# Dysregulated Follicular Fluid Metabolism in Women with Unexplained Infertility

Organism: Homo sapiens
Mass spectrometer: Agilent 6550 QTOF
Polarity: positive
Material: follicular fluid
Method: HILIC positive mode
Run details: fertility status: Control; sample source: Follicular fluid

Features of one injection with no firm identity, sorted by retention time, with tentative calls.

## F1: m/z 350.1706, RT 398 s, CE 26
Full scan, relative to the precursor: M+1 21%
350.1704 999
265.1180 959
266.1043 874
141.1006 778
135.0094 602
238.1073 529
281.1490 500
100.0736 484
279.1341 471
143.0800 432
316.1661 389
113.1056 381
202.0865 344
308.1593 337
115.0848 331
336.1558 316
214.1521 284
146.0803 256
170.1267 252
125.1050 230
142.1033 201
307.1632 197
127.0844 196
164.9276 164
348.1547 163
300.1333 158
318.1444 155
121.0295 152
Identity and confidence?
Neutral losses: CH4O to 318.1444, C2H2O to 308.1593. Small ions: 170.1267 C8H16N3O+, 146.0803 C6H12NO3+, 143.0800 C6H11N2O2+, 115.0848 C5H11N2O+, 113.1056 C6H13N2+. No formula scored well. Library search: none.

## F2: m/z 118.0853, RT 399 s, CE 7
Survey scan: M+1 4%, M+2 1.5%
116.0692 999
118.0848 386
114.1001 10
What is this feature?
Ion formula C5H12NO2+; adduct and structure open.

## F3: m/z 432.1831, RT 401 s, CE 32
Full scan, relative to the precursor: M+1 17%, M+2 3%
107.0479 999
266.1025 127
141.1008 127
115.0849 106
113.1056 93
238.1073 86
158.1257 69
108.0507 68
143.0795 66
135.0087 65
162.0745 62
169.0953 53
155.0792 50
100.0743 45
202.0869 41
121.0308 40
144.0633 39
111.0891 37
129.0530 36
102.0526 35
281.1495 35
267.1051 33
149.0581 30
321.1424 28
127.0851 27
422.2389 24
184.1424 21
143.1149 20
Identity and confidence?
Small ions: 143.0795 C6H11N2O2+, 115.0849 C5H11N2O+, 113.1056 C6H13N2+. No formula scored well. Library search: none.

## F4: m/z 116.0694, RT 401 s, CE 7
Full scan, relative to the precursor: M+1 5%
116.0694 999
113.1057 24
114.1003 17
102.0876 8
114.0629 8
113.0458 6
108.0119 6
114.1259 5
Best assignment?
Ion formula C5H10NO2+; adduct and structure open. A better scan would help confirm this.

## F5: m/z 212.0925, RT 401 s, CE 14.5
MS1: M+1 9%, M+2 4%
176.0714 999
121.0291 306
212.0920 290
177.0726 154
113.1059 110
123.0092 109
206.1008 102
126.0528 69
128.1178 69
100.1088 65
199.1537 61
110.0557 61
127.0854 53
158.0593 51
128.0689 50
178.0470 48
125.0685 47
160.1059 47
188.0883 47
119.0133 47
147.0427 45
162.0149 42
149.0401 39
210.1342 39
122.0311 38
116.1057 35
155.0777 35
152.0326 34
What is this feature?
Neutral losses: 2 H2O to 176.0714, C3H9NO2 to 121.0291. No formula scored well. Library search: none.

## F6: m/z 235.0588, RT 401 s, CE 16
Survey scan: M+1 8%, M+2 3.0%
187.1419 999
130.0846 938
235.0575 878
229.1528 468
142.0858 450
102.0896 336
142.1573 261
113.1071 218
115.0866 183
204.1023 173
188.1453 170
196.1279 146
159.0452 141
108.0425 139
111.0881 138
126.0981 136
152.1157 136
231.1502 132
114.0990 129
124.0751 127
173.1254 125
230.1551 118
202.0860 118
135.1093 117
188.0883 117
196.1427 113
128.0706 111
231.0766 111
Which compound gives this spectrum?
Small ions: 115.0866 C5H11N2O+. No formula scored well. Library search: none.

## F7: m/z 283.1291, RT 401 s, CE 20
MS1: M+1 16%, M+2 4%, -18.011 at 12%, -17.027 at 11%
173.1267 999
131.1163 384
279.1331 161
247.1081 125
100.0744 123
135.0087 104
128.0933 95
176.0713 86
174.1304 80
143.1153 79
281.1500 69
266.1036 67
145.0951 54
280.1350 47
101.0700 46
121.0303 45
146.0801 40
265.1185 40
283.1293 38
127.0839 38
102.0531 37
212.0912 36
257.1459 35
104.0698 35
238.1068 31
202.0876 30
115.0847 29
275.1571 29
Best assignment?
Ion formula probably C10H23N2O5S+. A better scan would help confirm this.
Peak assignments: m/z 100.0744 C5H10NO+ | m/z 101.0700 C4H9N2O+ | m/z 121.0303 C4H9O2S+ | m/z 131.1163 C6H15N2O+ | m/z 145.0951 C6H13N2O2+ | m/z 146.0801 C6H12NO3+ | m/z 173.1267 C8H17N2O2+ | m/z 247.1081 C10H19N2O3S+ | m/z 266.1036 C10H20NO5S+ | m/z 283.1293 C10H23N2O5S+ precursor

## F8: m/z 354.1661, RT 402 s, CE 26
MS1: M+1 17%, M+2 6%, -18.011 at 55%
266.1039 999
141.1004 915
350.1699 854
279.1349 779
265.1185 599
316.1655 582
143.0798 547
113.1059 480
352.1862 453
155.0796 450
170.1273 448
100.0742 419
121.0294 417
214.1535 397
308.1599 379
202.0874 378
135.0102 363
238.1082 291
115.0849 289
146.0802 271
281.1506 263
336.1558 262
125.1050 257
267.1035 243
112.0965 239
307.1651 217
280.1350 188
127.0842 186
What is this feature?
Neutral losses: H2O to 336.1558, CH2O2 to 308.1599, C2H5NO2 to 279.1349. Small ions: 146.0802 C6H12NO3+, 143.0798 C6H11N2O2+, 115.0849 C5H11N2O+, 113.1059 C6H13N2+. No formula scored well. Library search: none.

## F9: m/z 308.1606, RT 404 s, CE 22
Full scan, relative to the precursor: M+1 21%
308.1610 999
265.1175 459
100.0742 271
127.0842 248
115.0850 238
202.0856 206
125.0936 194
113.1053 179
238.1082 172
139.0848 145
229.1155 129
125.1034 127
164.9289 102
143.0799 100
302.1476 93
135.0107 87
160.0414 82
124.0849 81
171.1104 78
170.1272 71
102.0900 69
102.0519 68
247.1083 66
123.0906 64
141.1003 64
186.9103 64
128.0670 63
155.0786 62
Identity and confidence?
Small ions: 170.1272 C8H16N3O+, 143.0799 C6H11N2O2+, 123.0906 C7H11N2+, 115.0850 C5H11N2O+. No formula scored well. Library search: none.

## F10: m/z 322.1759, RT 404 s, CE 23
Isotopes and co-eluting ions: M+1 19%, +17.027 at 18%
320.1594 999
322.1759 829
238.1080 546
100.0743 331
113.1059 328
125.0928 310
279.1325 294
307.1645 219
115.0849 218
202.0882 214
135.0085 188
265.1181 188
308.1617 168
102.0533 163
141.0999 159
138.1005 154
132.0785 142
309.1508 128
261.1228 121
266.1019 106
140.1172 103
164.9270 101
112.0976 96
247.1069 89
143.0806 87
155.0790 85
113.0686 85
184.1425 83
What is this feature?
Small ions: 138.1005 C7H12N3+, 115.0849 C5H11N2O+, 113.1059 C6H13N2+, 102.0533 C4H8NO2+. No formula scored well. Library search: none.

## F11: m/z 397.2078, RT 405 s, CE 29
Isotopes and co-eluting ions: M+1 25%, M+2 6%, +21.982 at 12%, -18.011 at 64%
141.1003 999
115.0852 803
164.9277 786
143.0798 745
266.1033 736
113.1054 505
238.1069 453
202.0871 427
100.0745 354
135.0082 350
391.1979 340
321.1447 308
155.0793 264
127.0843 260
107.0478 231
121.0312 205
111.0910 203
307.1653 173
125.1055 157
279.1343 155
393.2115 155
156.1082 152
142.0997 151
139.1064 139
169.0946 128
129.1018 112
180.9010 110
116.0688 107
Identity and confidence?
Small ions: 143.0798 C6H11N2O2+, 129.1018 C6H13N2O+, 125.1055 C7H13N2+, 116.0688 C5H10NO2+, 115.0852 C5H11N2O+, 113.1054 C6H13N2+, 111.0910 C6H11N2+. No formula scored well. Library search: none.

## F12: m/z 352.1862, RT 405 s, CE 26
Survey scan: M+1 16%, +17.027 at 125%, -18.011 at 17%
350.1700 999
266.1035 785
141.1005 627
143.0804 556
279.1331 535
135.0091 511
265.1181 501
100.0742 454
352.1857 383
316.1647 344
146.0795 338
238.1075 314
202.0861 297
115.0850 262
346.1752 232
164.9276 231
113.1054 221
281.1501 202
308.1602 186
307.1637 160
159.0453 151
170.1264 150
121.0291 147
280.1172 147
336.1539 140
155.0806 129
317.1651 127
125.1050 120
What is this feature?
Neutral losses: 2 H2O to 316.1647, CH3NO to 307.1637. Small ions: 146.0795 C6H12NO3+, 143.0804 C6H11N2O2+, 115.0850 C5H11N2O+, 113.1054 C6H13N2+. No formula scored well. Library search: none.

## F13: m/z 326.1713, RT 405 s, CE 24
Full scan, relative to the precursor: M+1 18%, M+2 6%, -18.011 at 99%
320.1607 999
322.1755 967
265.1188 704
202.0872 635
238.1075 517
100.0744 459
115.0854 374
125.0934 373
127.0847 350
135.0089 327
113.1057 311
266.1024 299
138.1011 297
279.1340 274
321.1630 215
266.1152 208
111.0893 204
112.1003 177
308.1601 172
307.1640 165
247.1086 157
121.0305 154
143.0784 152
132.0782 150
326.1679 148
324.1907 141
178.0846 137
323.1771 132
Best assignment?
Neutral losses: H2O to 308.1601. Small ions: 138.1011 C7H12N3+, 115.0854 C5H11N2O+, 113.1057 C6H13N2+. No formula scored well. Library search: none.

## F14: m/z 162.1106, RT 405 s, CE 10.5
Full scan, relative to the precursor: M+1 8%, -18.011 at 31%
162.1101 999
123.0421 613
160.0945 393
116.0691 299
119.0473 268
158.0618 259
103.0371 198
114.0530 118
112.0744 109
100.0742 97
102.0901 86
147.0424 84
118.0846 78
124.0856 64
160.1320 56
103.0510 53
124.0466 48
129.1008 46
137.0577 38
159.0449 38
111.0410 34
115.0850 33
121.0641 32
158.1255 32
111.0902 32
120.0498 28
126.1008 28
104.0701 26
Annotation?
Ion formula probably C7H16NO3+. A better scan would help confirm this. Much of the strong signal is not assigned to this ion.

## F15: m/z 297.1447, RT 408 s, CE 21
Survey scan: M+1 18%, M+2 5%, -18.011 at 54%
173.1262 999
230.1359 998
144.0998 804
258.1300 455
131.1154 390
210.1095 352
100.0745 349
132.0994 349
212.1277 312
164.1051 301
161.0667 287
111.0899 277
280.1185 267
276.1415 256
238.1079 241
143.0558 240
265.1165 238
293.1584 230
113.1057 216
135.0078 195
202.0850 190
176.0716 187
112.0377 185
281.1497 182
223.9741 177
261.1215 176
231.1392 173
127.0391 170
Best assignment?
Neutral losses: NH3 to 280.1185. Small ions: 113.1057 C6H13N2+, 112.0377 C5H6NO2+, 111.0899 C6H11N2+. Ranked ion formulas (unconfirmed): C11H25N2O5S+ 0.10. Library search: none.
